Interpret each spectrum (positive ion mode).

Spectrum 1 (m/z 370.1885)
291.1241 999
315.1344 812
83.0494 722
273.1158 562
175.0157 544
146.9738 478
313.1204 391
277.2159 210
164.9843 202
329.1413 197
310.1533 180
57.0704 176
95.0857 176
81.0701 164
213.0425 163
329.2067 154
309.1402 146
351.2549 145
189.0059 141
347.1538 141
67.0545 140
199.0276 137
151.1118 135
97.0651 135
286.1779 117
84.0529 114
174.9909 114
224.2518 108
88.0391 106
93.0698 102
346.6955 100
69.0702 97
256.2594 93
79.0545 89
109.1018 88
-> By mass alone: 95.0857 C7H11+, 83.0494 C5H7O+, 81.0701 C6H9+, 67.0545 C5H7+, 57.0704 C4H9+. Formula: undetermined. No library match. Eluted at 7.0 min.

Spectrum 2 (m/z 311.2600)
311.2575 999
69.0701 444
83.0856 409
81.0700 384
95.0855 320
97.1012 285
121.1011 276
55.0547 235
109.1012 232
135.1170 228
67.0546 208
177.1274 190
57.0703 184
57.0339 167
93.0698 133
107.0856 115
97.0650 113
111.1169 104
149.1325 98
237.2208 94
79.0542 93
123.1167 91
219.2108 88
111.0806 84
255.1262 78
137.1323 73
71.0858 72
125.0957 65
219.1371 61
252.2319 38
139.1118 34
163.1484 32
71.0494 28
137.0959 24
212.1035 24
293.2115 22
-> Peaks explained: 83.0856 C6H11+, 81.0700 C6H9+, 69.0701 C5H9+. Tentative composition C19H35O3+. Eluted at 6.6 min.

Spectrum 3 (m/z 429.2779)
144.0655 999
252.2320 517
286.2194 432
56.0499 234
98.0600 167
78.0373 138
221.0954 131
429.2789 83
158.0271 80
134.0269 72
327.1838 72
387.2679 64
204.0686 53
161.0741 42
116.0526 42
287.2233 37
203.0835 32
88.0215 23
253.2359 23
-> Main product ions: 252.2320 C16H30NO+, 144.0655 C6H10NO3+. Tentative composition C22H41N2O4S+. Class: Carboxylic acids and derivatives. Eluted at 6.9 min.

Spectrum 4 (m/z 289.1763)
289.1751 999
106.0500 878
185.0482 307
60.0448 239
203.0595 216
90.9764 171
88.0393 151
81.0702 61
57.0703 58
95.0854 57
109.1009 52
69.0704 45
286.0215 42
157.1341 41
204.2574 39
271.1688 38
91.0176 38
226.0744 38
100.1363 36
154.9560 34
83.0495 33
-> By mass alone: 106.0500 C3H8NO3+, 88.0393 C3H6NO2+, 81.0702 C6H9+, 60.0448 C2H6NO+, 57.0703 C4H9+. Formula: undetermined. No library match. Eluted at 6.4 min.

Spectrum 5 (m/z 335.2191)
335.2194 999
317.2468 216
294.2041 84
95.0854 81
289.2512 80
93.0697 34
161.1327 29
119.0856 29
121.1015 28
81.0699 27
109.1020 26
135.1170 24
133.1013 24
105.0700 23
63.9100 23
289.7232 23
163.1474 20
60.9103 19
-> Tentative composition C18H32NaO4+. This scan alone may not settle the call. Eluted at 6.7 min.

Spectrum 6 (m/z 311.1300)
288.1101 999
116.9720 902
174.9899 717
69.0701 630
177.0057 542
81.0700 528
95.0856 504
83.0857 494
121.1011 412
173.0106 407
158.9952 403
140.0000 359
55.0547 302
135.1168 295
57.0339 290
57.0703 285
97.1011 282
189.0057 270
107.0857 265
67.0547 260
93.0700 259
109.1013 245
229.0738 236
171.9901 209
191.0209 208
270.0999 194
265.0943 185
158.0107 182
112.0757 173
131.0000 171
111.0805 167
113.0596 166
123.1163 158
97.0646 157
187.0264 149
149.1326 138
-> By mass alone: 121.1011 C9H13+, 95.0856 C7H11+, 83.0857 C6H11+, 81.0700 C6H9+, 69.0701 C5H9+. Formula: undetermined. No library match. Eluted at 6.8 min.

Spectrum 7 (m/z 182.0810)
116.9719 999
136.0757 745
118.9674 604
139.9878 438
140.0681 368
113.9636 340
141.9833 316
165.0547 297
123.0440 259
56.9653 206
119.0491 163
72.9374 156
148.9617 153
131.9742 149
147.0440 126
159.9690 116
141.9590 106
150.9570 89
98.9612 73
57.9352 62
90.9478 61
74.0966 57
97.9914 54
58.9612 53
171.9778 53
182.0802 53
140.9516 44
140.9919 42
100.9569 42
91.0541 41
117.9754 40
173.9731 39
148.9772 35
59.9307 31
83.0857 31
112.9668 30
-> Neutral losses: NH3 to 165.0547, H2O + NH3 to 147.0440, CH2O2 to 136.0757. Main product ions: 165.0547 C9H9O3+, 136.0757 C8H10NO+, 123.0440 C7H7O2+. Ion formula C9H12NO3+; adduct and structure open. Much of the strong signal is not assigned to this ion. Eluted at 6.9 min.

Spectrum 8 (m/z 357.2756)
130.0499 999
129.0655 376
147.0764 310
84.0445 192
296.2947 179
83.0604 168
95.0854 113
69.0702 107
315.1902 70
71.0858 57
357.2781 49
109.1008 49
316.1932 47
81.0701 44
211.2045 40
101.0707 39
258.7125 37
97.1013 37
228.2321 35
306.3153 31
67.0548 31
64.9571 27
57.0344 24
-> Tentatively Gln-C14:0, CCCCCCCCCCCCCC(=O)NC(CCC(N)=O)C(=O)O or a related isomer (C19H36N2O4, [M+H]+). Class: Carboxylic acids and derivatives. Eluted at 6.8 min.
Possible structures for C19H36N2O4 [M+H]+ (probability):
Gln-C14:0, CCCCCCCCCCCCCC(=O)NC(CCC(N)=O)C(=O)O, p=0.66
5-amino-5-oxo-4-(tetradecanoylamino)pentanoic acid, CCCCCCCCCCCCCC(=O)NC(CCC(=O)O)C(N)=O, p=0.03
something else, p=0.31

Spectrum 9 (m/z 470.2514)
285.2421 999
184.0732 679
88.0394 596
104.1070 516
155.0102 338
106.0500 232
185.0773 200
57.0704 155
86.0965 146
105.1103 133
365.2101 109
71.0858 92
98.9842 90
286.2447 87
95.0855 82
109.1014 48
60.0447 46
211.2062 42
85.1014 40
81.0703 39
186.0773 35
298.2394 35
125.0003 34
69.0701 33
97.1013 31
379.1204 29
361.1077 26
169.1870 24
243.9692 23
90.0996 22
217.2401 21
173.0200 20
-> A weak lead: LPS 14:0, C20H40NO9P, [M+H]+. Eluted at 6.4 min.

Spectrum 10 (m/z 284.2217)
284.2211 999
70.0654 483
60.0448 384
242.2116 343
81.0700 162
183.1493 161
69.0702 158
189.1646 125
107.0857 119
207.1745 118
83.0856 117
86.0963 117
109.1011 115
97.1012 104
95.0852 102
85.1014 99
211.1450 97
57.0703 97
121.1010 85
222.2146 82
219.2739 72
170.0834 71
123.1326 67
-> Neutral losses: C2H2O to 242.2116. Tentative composition C16H30NO3+. This ion alone may not settle the call. Eluted at 6.7 min.

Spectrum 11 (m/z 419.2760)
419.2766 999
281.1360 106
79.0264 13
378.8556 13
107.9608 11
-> Tentative composition C23H40NaO5+. Eluted at 6.9 min.

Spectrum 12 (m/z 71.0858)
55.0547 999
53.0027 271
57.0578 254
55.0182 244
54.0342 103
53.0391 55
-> Ion formula C5H11+; adduct and structure open. Possibly formed in the source. Eluted at 7.1 min.

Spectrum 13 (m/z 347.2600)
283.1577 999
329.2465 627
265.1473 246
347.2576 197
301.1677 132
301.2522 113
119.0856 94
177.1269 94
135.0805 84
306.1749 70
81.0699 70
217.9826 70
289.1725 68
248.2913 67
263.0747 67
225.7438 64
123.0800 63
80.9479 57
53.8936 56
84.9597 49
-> By mass alone: 135.0805 C9H11O+, 119.0856 C9H11+, 81.0699 C6H9+. Formula: undetermined. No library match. Eluted at 6.7 min.

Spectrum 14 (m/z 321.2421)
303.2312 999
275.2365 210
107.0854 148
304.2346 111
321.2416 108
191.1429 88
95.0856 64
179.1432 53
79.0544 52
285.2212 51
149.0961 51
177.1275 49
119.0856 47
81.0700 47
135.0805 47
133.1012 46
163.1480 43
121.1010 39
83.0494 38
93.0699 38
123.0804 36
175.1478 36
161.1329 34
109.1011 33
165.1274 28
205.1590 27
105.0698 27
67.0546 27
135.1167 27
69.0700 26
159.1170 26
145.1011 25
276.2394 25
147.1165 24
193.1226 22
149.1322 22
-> Neutral losses: H2O to 303.2312, CH2O2 to 275.2365. Tentatively 12,15-Epoxy-13,14-dimethyloctadeca-12,14,16-trienoic acid, CC=Cc1oc(CCCCCCCCCCC(=O)O)c(C)c1C or a related isomer (C20H32O3, [M+H]+). Eluted at 6.3 min.
Possible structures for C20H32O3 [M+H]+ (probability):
12,15-Epoxy-13,14-dimethyloctadeca-12,14,16-trienoic acid, CC=Cc1oc(CCCCCCCCCCC(=O)O)c(C)c1C, p=0.55
6-Oxocativic acid, CC1=CC(=O)C2C(C)(C)CCCC2(C)C1CCC(C)CC(=O)O, p=0.06
something else, p=0.39

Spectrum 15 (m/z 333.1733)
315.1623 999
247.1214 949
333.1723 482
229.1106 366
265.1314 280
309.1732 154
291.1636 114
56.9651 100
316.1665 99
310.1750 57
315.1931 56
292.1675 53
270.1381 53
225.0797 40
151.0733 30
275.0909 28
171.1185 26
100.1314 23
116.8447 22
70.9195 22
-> Probably not a sample metabolite as such: calcium adduct ion, CaC18H29O3+. Eluted at 6.8 min.

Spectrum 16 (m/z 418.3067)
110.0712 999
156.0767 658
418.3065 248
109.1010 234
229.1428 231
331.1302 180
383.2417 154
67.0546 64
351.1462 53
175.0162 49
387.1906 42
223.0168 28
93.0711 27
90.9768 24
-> By mass alone: 156.0767 C6H10N3O2+, 110.0712 C5H8N3+, 109.1010 C8H13+, 67.0546 C5H7+. Often a marker: 110.0712 (histidine immonium); isomers are possible. Tentative formulas, best first: C24H40N3O3+ 0.51. If right, neutral C24H39N3O3, [M+H]+. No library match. Eluted at 6.4 min.

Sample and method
Sample origin: Escherichia coli
Mass spectrometer: Q Exactive
Preparation in this study: Cultures extracted with solvent; analysed by C18 reversed-phase UHPLC on a Thermo Q Exactive in positive mode.
Study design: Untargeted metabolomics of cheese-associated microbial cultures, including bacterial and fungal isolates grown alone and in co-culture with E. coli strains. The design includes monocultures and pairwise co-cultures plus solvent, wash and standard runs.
Method: C18 RP-UHPLC positive, Q Exactive
Project: cheese cultures - Jan 2018
